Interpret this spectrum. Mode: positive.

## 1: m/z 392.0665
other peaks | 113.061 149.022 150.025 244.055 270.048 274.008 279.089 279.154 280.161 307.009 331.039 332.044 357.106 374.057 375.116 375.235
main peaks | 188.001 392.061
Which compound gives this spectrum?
Neutral losses: H2O to 374.057. Small ions: 113.061 C6H9O2+. Formula: undetermined. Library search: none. Elutes at 0.5 min.

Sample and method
Source: Homo sapiens
Study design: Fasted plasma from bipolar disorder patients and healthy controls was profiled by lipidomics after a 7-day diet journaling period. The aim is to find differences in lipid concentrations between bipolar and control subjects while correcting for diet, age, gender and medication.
Run details: clinical group: bipolar disorder (type I); material: fasted plasma; method: positive mode QTOF
Study: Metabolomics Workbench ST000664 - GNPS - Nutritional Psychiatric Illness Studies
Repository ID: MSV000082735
